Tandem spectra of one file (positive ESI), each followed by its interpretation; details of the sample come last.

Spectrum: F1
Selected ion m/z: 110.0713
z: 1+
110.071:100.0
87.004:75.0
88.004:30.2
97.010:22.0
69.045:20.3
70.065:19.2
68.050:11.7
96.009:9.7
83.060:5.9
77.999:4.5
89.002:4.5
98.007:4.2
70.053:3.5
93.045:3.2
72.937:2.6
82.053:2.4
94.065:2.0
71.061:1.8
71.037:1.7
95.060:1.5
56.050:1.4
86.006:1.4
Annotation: The ion is C5H8N3+. This scan alone may not settle the call. Retention time: 5.7 min.

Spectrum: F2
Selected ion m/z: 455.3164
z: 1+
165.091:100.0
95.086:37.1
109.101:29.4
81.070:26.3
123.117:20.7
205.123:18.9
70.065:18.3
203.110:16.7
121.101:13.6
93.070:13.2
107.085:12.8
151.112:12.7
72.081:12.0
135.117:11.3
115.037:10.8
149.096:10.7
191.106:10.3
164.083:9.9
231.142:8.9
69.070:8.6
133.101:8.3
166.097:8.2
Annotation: By mass alone: 123.117 C9H15+, 121.101 C9H13+, 109.101 C8H13+, 107.085 C8H11+, 95.086 C7H11+, 93.070 C7H9+, 81.070 C6H9+, 70.065 C4H8N+. Commonly read as 70.065 (proline immonium), though other structures fit. Retention time: 5.7 min.

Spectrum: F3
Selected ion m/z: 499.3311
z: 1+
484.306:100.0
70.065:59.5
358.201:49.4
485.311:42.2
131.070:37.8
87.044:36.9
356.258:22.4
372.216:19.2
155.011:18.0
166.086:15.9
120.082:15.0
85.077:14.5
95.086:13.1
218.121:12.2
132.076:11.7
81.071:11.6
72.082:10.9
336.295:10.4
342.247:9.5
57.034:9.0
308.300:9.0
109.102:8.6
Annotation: By mass alone: 109.102 C8H13+, 95.086 C7H11+, 87.044 C4H7O2+, 85.077 C4H9N2+, 81.071 C6H9+, 72.082 C4H10N+, 70.065 C4H8N+, 57.034 C3H5O+. Commonly read as 70.065 (proline immonium), though other structures fit. Retention time: 5.7 min.

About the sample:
Organism or sample type: Mus musculus
MS platform: Q-Exactive
Preparation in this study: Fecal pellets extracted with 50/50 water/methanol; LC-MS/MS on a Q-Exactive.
Genotype: LDLR knockout
Material: feces
Extract: 50/50 water/methanol
Time: collection 1
Cage: 3
Setting: On counter
Medium: high-fat diet
Latitude and longitude as deposited: 32.84 N, 117.26 W
Treatment: room air control
Dose: 8 weeks
Study: Mouse Fecal Metabolites
Tags: Mouse, Fecal, Feces
MassIVE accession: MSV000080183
